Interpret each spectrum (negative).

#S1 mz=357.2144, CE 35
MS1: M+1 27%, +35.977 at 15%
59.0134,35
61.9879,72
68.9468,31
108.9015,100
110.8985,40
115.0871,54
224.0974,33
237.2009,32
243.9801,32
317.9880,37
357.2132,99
Ion formula C16H29N4O5-; adduct and structure open. This scan alone may not settle the call. tR 182 s.

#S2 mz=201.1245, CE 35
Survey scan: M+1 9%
53.0285,17
62.9436,17
70.0793,21
128.0350,100 "C5H6NO3- (loss of C4H11N)"
164.8355,22
Ion C9H17N2O3-, likely [M-H]- of C9H18N2O3; structure open. Class: Carboxylic acids and derivatives. tR 191 s.

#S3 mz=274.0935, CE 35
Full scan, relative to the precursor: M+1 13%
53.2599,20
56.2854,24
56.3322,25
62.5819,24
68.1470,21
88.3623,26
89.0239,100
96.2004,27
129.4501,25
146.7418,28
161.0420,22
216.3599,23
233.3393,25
Ion formula C11H16NO7-; adduct and structure open. This scan alone may not settle the call. Some main peaks are unassigned, so the spectrum may be mixed. tR 193 s.

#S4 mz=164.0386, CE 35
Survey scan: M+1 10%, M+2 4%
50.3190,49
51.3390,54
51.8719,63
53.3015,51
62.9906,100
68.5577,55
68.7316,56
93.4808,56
Ion formula C5H10NO3S-; adduct and structure open. This scan alone may not settle the call. Some main peaks are unassigned, so the spectrum may be mixed. tR 379 s.

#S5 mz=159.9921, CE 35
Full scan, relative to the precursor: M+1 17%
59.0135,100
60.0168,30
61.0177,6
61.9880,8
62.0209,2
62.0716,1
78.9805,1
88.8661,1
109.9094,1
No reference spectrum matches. No formula scored well. tR 430 s.

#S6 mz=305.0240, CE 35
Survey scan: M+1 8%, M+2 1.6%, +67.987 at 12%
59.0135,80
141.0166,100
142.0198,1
Reads as salt cluster ion (C8H12O8Na3-). tR 443 s.

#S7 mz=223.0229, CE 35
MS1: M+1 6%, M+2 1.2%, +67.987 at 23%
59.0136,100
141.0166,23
Reads as salt cluster ion (C6H9O6Na2-). tR 444 s.

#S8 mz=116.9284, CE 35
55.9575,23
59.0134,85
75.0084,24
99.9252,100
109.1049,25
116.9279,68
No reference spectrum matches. No formula scored well. tR 1347 s.

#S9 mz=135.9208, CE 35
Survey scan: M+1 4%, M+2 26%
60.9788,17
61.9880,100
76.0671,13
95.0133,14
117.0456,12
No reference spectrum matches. No formula scored well. tR 1357 s.

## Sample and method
Organism or sample type: Vibrio cholerae
Acquired on: Thermo Fusion Orbitrap
Run details: method: hilic neg; strain: N16961 background; material: bacterial cells
Study: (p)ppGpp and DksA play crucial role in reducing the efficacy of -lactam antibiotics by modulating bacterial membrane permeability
